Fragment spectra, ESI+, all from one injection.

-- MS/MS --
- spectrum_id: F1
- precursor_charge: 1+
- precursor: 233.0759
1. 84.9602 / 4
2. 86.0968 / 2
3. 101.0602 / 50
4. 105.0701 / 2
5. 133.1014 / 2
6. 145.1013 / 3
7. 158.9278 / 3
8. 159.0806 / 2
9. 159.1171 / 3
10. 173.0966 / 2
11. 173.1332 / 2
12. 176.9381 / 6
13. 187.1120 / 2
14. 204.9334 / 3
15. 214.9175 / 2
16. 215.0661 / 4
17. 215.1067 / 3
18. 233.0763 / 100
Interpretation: Low-mass fragments fit 145.1013 C11H13+, 101.0602 C5H9O2+. Formula: undetermined. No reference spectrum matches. It comes off at 5.2 min.

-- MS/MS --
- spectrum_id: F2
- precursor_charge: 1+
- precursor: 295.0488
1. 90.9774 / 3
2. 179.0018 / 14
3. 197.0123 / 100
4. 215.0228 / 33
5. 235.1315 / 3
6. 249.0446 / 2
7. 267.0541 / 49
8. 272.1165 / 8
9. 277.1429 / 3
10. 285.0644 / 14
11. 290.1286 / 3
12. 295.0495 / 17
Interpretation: Reads as metal adduct ion. (p = 0.83). It comes off at 5.6 min.

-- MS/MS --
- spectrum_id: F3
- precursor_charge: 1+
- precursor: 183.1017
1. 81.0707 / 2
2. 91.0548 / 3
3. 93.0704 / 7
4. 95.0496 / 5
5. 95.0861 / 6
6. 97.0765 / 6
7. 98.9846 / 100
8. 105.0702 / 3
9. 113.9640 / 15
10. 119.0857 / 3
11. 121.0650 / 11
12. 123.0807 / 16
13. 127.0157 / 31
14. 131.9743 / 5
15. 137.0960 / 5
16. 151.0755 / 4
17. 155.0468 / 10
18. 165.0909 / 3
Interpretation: The ion is C10H15O3+. Much of the strong signal is not assigned to this ion. It comes off at 5.3 min.

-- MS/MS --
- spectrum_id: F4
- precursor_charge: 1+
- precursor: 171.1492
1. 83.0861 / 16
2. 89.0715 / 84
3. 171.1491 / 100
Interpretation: Ion C9H19N2O+, likely [M+H]+ of C9H18N2O; structure open. (p = 0.93). It comes off at 5.5 min.
Candidates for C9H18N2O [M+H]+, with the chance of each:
0.08 2-amino-N-cyclohexylpropanamide, CC(N)C(=O)NC1CCCCC1
0.04 2-(methylamino)-N-(1-methylcyclopentyl)acetamide, CNCC(=O)NC1(C)CCCC1
0.04 1-Cyclohexyl-3-ethylurea, CCNC(=O)NC1CCCCC1
0.84 none of these
Assigned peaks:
m/z 171.1491 C9H19N2O+ precursor
m/z 89.0715 C3H9N2O+ (C6H10 lost)
m/z 83.0861 C6H11+ (C3H8N2O lost)

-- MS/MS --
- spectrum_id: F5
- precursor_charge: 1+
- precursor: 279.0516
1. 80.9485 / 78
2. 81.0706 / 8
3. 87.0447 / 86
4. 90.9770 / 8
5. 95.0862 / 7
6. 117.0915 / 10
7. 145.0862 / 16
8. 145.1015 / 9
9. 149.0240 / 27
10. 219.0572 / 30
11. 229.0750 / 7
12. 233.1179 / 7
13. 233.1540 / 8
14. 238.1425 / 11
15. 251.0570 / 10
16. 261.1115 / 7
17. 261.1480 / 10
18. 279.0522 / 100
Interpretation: Losses from the precursor: CO to 251.0570. Low-mass fragments fit 145.0862 C7H13O3+, 87.0447 C4H7O2+. Formula: undetermined. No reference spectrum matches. It comes off at 5.7 min.

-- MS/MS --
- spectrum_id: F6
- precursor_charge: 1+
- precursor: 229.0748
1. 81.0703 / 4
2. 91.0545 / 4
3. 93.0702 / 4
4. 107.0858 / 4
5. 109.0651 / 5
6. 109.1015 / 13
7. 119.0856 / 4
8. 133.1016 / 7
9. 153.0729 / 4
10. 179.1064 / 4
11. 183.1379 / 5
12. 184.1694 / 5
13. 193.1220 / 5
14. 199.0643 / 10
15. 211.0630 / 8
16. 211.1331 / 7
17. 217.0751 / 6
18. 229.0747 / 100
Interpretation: Best ion formula, uncertain: C10H14ClN2O2+. (p = 0.69). It comes off at 5.7 min.
Assigned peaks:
m/z 229.0747 C10H14ClN2O2+ precursor
m/z 199.0643 C9H12ClN2O+ (CH2O lost)
m/z 133.1016 C10H13+ (HClN2O2 lost)
m/z 119.0856 C9H11+
m/z 109.1015 C8H13+
m/z 109.0651 C7H9O+
m/z 107.0858 C8H11+
m/z 93.0702 C7H9+
m/z 91.0545 C7H7+
m/z 81.0703 C6H9+

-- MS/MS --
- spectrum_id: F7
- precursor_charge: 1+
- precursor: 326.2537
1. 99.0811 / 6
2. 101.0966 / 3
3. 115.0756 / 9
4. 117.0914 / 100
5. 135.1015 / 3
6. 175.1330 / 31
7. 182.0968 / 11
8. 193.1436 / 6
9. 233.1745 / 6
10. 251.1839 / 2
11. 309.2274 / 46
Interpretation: Tentatively PPG (5), CC(O)COC(C)COC(C)COC(C)COC(C)CO or a related isomer (C15H32O6, [M+NH4]+). Likely class: Organooxygen compounds. (p = 0.57). It comes off at 5.4 min.
Candidates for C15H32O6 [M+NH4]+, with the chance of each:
0.33 PPG (5), CC(O)COC(C)COC(C)COC(C)COC(C)CO
0.22 OCCCOCCCOCCCOCCCOCCCO
0.06 CC(O)COCC(C)OCC(C)OCC(C)OCC(C)O (in silico)
0.04 CC(O)COC(C)COCC(C)OCC(C)OCC(C)O
0.03 CC(O)COCC(C)OC(C)COCC(C)OC(C)CO
0.32 none of these
Assigned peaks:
m/z 309.2274 C15H33O6+ (NH3 lost)
m/z 193.1436 C9H21O4+
m/z 175.1330 C9H19O3+
m/z 117.0914 C6H13O2+
m/z 115.0756 C6H11O2+
m/z 99.0811 C6H11O+

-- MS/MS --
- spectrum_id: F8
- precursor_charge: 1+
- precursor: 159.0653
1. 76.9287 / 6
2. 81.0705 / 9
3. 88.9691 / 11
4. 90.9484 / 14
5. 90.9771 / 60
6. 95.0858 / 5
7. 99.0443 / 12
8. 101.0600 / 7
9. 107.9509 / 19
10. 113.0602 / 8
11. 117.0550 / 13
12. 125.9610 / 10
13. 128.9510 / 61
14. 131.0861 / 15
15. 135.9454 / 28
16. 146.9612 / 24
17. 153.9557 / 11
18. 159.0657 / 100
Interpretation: Best ion formula, uncertain: C7H11O4+. This scan alone may not settle the call. Much of the strong signal is not assigned to this ion. It comes off at 5.1 min.

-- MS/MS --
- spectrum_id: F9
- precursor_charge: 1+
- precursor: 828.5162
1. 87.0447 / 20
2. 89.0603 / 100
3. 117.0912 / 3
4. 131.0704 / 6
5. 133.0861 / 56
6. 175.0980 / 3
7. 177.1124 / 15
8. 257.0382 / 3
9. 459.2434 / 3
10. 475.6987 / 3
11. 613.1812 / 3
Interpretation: [M+NH4]+ of C36H74O19; best candidate, uncertain: OCCOCCOCCOCCOCCOCCOCCOCCOCCOCCOCCOCCOCCOCCOCCOCCOCCOCCO. Likely class: Organooxygen compounds. (p = 0.70). It comes off at 5.1 min.
Candidates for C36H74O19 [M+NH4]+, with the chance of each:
0.70 OCCOCCOCCOCCOCCOCCOCCOCCOCCOCCOCCOCCOCCOCCOCCOCCOCCOCCO
0.30 none of these
Assigned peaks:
m/z 177.1124 C8H17O4+
m/z 133.0861 C6H13O3+
m/z 131.0704 C6H11O3+
m/z 89.0603 C4H9O2+
m/z 87.0447 C4H7O2+

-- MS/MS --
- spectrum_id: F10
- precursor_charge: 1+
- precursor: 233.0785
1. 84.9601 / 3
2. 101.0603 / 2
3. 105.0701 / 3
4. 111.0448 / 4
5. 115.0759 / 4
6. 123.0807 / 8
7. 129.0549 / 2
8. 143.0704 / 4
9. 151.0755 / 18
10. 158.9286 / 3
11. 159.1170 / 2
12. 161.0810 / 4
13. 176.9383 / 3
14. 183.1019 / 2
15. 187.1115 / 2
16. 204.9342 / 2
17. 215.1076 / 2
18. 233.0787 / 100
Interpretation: Ion C11H14NaO4+, likely [M+Na]+ of C11H14O4; structure open. (p = 0.76). It comes off at 5.4 min.
Assigned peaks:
m/z 233.0787 C11H14NaO4+ precursor
m/z 161.0810 C7H13O4+ (C4HNa lost)
m/z 151.0755 C9H11O2+ (C2H3NaO2 lost)
m/z 143.0704 C7H11O3+ (C4H3NaO lost)
m/z 129.0549 C6H9O3+
m/z 123.0807 C8H11O+
m/z 115.0759 C6H11O2+
m/z 111.0448 C6H7O2+
m/z 105.0701 C8H9+
m/z 101.0603 C5H9O2+

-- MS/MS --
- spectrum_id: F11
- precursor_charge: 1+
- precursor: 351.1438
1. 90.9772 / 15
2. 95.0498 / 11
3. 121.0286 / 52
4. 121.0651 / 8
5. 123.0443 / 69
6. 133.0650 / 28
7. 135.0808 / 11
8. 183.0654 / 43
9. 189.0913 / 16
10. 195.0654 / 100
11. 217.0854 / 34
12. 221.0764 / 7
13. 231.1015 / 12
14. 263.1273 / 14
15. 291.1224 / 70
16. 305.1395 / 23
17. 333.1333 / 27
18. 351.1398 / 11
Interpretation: Ion C18H23O7+, likely [M+H]+ of C18H22O7; structure open. (p = 0.82). It comes off at 5.2 min.
Assigned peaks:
m/z 305.1395 C17H21O5+ (CH2O2 lost)
m/z 231.1015 C14H15O3+
m/z 195.0654 C10H11O4+
m/z 189.0913 C12H13O2+
m/z 183.0654 C9H11O4+
m/z 135.0808 C9H11O+
m/z 133.0650 C9H9O+
m/z 123.0443 C7H7O2+
m/z 121.0651 C8H9O+
m/z 121.0286 C7H5O2+
m/z 95.0498 C6H7O+

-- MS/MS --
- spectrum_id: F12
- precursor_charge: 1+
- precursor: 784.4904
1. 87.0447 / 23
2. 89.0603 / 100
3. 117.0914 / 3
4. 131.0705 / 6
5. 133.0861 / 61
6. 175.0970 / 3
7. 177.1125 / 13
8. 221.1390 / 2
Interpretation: Likely HO-PEG17-OH, OCCOCCOCCOCCOCCOCCOCCOCCOCCOCCOCCOCCOCCOCCOCCOCCOCCO (C34H70O18, [M+NH4]+). Likely class: Organooxygen compounds. (p = 0.87). It comes off at 5.0 min.
Candidates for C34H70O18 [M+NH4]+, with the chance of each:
0.87 HO-PEG17-OH, OCCOCCOCCOCCOCCOCCOCCOCCOCCOCCOCCOCCOCCOCCOCCOCCOCCO
0.13 none of these
Assigned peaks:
m/z 177.1125 C8H17O4+ (*CCOCCOCCOCCO)
m/z 133.0861 C6H13O3+ (*CCOCCOCCO)
m/z 131.0705 C6H11O3+
m/z 89.0603 C4H9O2+ (*CCOCCO)
m/z 87.0447 C4H7O2+

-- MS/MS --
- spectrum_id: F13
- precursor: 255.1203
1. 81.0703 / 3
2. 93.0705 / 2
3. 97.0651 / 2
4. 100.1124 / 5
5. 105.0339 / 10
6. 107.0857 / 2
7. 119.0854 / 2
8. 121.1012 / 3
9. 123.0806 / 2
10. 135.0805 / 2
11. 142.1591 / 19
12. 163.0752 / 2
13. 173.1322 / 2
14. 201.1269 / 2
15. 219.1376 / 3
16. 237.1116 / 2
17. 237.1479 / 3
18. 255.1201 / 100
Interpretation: Losses from the precursor: H2O to 237.1116. Low-mass fragments fit 119.0854 C9H11+, 100.1124 C6H14N+, 97.0651 C6H9O+, 93.0705 C7H9+, 81.0703 C6H9+. Formula candidates: C9H23N2O2S2+ 0.20. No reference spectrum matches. It comes off at 5.5 min.

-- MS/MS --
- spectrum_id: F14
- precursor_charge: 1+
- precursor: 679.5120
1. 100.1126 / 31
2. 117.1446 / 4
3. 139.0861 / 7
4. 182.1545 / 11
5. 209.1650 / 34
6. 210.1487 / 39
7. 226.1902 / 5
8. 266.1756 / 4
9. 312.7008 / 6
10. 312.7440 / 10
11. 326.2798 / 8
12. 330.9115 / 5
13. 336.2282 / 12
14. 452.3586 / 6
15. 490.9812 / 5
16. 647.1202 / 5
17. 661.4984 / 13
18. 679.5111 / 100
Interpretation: Tentatively O=C1CCCCC(=O)NCCCCCCNC(=O)CCCCC(=O)NCCCCCCNC(=O)CCCCC(=O)NCCCCCCN1 or a related isomer (C36H66N6O6, [M+H]+). Likely class: Lactams. (p = 0.51). It comes off at 5.3 min.
Candidates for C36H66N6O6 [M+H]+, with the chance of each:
0.35 O=C1CCCCC(=O)NCCCCCCNC(=O)CCCCC(=O)NCCCCCCNC(=O)CCCCC(=O)NCCCCCCN1
0.65 none of these
Assigned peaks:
m/z 679.5111 C36H67N6O6+ precursor
m/z 336.2282 C16H28N6O2+•
m/z 266.1756 C15H24NO3+
m/z 210.1487 C12H20NO2+
m/z 209.1650 C12H21N2O+
m/z 182.1545 C11H20NO+
m/z 100.1126 C6H14N+

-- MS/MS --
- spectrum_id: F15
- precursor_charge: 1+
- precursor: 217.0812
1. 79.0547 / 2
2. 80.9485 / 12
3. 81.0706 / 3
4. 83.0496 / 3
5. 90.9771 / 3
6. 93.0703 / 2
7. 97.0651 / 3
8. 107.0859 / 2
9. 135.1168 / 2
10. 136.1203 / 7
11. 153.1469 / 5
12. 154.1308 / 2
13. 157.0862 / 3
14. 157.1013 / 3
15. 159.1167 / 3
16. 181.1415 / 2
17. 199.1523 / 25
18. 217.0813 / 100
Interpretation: Low-mass fragments fit 157.1013 C12H13+, 83.0496 C5H7O+, 79.0547 C6H7+. Formula: undetermined. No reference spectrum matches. It comes off at 5.7 min.

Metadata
MS platform: Q Exactive
Run type: blank
Dataset: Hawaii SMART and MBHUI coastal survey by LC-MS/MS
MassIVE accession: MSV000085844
